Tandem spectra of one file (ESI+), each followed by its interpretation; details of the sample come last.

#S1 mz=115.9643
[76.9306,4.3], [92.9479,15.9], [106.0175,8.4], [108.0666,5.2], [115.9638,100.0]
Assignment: Likely inorganic or metal-containing ion. This scan alone may not settle the call. Eluted at 8.8 min.

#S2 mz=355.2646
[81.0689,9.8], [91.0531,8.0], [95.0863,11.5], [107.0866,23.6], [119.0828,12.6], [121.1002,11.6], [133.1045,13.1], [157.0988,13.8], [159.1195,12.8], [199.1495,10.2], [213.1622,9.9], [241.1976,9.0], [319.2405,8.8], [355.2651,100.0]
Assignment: Tentative composition C24H35O2+. Eluted at 8.9 min.

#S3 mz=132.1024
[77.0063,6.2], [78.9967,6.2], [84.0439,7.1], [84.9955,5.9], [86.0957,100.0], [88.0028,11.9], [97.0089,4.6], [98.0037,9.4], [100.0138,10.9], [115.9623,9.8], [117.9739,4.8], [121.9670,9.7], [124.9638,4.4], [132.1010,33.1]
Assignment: Tentatively Leucine, CC(C)CC(N)C(=O)O or a related isomer (C6H13NO2, [M+H]+). This scan alone may not settle the call. Eluted at 8.9 min.
Assigned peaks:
- 132.1010 precursor
- 86.0957 C5H12N+ (CH2O2 lost)
- 84.0439 C4H6NO+ (C2H8O lost)
Possible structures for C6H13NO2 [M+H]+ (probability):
- 0.64 Leucine, CC(C)CC(N)C(=O)O
- 0.05 Isoleucine, CCC(C)C(N)C(=O)O
- 0.31 none of these

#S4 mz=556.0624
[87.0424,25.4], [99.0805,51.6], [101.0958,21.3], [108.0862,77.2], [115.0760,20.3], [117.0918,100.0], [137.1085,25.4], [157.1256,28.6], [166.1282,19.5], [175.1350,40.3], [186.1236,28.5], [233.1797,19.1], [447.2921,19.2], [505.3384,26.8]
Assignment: Low-mass fragments fit 137.1085 C8H13N2+, 117.0918 C6H13O2+, 115.0760 C6H11O2+. Eluted at 8.9 min.

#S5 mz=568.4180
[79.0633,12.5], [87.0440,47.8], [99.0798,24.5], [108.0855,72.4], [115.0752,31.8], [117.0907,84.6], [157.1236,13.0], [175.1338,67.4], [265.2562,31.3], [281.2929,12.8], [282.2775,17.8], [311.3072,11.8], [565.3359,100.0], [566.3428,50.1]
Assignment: Low-mass fragments fit 87.0440 C4H7O2+. Eluted at 9.2 min.

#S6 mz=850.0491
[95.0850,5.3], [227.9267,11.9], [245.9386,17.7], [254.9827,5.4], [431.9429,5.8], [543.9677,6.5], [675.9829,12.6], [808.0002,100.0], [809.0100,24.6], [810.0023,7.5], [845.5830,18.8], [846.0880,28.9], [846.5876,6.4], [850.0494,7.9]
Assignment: Mass differences fit C3H6 to 808.0002. Low-mass fragments fit 95.0850 C7H11+. Eluted at 8.8 min.

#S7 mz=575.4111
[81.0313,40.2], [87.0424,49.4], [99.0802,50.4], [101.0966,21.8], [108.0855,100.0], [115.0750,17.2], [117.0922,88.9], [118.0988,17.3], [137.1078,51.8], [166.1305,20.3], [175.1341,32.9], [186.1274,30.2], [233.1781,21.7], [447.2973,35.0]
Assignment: Low-mass fragments fit 137.1078 C8H13N2+, 101.0966 C6H13O+. Eluted at 9.2 min.

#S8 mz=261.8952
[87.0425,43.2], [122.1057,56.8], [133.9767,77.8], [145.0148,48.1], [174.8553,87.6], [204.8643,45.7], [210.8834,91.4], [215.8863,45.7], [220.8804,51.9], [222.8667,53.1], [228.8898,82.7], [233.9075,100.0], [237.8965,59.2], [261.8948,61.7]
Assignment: Likely inorganic or metal-containing ion. Eluted at 9.1 min.

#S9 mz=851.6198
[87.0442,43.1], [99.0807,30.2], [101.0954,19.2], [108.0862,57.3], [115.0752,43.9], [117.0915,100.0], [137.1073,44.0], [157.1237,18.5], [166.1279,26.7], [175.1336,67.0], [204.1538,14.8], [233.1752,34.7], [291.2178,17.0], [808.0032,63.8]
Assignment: Low-mass fragments fit 137.1073 C8H13N2+, 117.0915 C6H13O2+, 99.0807 C6H11O+, 87.0442 C4H7O2+. Eluted at 9.2 min.

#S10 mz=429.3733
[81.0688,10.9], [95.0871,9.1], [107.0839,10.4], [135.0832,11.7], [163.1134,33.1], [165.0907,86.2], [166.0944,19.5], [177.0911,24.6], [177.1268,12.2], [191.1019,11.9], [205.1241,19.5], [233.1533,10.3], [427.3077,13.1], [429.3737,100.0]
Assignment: The ion is C29H49O2+. Eluted at 9.2 min.

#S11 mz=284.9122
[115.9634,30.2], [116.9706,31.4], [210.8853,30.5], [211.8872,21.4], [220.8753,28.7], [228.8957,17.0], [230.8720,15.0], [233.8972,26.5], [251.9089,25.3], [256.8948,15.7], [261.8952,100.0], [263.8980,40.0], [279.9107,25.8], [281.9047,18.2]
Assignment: Likely inorganic or metal-containing ion. Eluted at 9.1 min.

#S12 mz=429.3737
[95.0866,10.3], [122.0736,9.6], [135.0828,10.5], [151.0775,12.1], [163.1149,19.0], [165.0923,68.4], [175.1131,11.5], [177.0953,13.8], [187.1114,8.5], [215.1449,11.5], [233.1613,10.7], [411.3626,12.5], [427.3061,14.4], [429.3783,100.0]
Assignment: Mass differences fit H2O to 411.3626. Eluted at 9.0 min.

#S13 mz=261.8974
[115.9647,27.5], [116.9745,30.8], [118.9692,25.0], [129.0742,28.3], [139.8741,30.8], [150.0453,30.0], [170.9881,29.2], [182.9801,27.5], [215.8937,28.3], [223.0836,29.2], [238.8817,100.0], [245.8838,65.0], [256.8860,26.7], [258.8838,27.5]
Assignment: Likely inorganic or metal-containing ion. Eluted at 8.9 min.

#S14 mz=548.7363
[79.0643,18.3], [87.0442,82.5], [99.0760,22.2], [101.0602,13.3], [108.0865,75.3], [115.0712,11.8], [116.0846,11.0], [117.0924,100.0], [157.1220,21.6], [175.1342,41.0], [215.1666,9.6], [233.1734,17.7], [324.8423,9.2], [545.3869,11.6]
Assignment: Low-mass fragments fit 101.0602 C5H9O2+, 87.0442 C4H7O2+. Eluted at 8.9 min.

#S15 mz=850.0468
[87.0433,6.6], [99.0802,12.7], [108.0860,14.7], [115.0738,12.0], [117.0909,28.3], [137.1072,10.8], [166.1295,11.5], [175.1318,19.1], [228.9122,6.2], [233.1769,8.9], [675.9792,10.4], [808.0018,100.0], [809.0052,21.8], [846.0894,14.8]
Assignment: Mass differences fit C3H6 to 808.0018. Low-mass fragments fit 137.1072 C8H13N2+. Eluted at 9.0 min.

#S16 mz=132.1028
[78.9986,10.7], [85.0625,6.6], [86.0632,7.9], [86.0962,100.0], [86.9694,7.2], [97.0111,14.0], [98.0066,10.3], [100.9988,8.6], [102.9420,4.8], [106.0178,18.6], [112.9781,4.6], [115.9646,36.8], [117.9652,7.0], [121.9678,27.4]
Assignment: The ion is C6H14NO2+. This scan alone may not settle the call. Eluted at 8.9 min.

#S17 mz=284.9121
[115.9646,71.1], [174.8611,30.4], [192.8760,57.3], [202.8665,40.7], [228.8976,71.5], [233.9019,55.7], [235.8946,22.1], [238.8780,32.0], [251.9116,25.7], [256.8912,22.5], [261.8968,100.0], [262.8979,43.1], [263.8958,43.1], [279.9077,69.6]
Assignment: Likely inorganic or metal-containing ion. Eluted at 9.2 min.

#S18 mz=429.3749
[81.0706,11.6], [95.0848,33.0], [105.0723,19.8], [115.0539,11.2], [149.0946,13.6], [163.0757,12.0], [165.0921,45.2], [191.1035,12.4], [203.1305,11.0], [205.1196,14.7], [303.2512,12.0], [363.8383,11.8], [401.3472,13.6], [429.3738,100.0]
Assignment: Tentative composition C29H49O2+. Eluted at 9.0 min.

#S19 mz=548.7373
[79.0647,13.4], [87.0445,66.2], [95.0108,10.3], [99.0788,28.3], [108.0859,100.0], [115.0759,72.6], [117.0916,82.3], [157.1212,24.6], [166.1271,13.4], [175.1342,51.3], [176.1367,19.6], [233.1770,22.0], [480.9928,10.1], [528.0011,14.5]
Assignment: Low-mass fragments fit 117.0916 C6H13O2+, 115.0759 C6H11O2+, 87.0445 C4H7O2+. Eluted at 8.9 min.

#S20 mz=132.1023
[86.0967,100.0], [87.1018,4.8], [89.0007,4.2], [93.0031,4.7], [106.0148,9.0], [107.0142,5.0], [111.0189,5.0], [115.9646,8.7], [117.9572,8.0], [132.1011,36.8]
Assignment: Tentatively Leucine, CC(C)CC(N)C(=O)O or a related isomer (C6H13NO2, [M+H]+). Likely class: Carboxylic acids and derivatives. Eluted at 9.0 min.
Assigned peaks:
- 132.1011 precursor
- 86.0967 C5H12N+ (CH2O2 lost)
Possible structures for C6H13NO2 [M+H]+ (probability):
- 0.51 Leucine, CC(C)CC(N)C(=O)O
- 0.07 Isoleucine, CCC(C)C(N)C(=O)O
- 0.42 none of these

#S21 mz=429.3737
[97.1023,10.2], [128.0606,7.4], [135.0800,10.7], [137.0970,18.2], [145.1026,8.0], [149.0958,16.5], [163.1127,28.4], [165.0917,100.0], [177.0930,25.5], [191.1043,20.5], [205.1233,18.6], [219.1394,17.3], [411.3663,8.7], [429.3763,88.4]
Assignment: The ion is C29H49O2+. This scan alone may not settle the call. Eluted at 9.1 min.
Assigned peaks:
- 429.3763 precursor
- 219.1394 C14H19O2+
- 205.1233 C13H17O2+
- 165.0917 C10H13O2+
- 163.1127 C11H15O+
- 149.0958 C10H13O+
- 145.1026 C11H13+
- 137.0970 C9H13O+
- 135.0800 C9H11O+
- 97.1023 C7H13+

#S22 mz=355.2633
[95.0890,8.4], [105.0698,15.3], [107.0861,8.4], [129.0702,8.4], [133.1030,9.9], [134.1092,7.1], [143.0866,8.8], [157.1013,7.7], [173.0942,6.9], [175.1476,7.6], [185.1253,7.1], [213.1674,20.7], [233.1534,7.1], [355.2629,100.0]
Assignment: Low-mass fragments fit 157.1013 C12H13+, 143.0866 C11H11+, 129.0702 C10H9+, 107.0861 C8H11+, 105.0698 C8H9+. Eluted at 8.8 min.

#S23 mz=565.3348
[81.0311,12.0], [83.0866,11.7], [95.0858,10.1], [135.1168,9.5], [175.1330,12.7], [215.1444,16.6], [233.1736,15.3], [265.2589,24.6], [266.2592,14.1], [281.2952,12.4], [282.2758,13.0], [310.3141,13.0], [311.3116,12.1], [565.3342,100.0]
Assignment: Low-mass fragments fit 135.1168 C10H15+, 95.0858 C7H11+. Eluted at 9.0 min.

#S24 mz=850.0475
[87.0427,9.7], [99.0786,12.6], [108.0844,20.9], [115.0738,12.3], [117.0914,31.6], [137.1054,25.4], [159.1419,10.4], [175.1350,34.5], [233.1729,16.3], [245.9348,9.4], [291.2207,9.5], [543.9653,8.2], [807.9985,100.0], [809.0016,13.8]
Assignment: Mass differences fit C3H6 to 807.9985. Low-mass fragments fit 117.0914 C6H13O2+. Eluted at 9.0 min.

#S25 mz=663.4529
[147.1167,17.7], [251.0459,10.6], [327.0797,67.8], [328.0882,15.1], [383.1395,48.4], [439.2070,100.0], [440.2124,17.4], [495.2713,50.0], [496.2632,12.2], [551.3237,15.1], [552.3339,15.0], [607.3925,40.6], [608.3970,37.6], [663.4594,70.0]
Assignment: The ion is C42H64O4P+. This scan alone may not settle the call. Eluted at 9.1 min.

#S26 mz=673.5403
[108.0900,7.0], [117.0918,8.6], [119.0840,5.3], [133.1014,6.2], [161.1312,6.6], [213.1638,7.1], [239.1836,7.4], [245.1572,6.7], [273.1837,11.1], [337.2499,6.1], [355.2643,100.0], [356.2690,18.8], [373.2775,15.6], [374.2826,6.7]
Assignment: Tentatively CCCCCCCCC=CCCCCCCCC(=O)OC1CCC2(C)C(C1)CC(O)C1C2CC(O)C2(C)C(C(C)CCC(=O)O)CCC12 or a related isomer (C42H72O6, [M+H]+). Likely class: Steroids and steroid derivatives. This scan alone may not settle the call. Eluted at 8.9 min.
Assigned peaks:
- 355.2643 C24H35O2+
- 213.1638 C16H21+
- 133.1014 C10H13+
- 117.0918 C6H13O2+
Possible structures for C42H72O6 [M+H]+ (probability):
- 0.15 CCCCCCCCC=CCCCCCCCC(=O)OC1CCC2(C)C(C1)CC(O)C1C2CC(O)C2(C)C(C(C)CCC(=O)O)CCC12
- 0.85 none of these

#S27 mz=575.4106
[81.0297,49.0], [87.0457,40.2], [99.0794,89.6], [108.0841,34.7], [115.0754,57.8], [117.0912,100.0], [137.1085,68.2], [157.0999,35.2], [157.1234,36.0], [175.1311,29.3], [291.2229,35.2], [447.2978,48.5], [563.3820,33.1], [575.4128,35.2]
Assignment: Low-mass fragments fit 157.1234 C9H17O2+, 137.1085 C8H13N2+, 117.0912 C6H13O2+. Eluted at 9.1 min.

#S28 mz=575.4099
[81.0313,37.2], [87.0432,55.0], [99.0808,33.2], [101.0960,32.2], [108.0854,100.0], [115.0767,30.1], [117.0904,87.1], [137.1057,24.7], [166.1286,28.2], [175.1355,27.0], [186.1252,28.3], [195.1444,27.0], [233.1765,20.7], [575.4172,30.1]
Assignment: Low-mass fragments fit 99.0808 C6H11O+. Eluted at 9.2 min.

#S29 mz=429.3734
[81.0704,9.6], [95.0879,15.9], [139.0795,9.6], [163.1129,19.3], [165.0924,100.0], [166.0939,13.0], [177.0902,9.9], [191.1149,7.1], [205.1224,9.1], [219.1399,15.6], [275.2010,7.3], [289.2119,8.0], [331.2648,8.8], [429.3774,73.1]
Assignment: Low-mass fragments fit 163.1129 C11H15O+, 81.0704 C6H9+. Eluted at 9.0 min.

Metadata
Sample origin: Homo sapiens
Acquired on: maXis
Treatment: antibiotic use: Never
Material: stool
Clinical group: rotavirus vaccine responder
Extract: 90% ethanol
Cesarean delivery: No
Project: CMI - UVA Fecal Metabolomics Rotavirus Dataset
Tags: CMI, GNPS, Fecal, Metabolomics
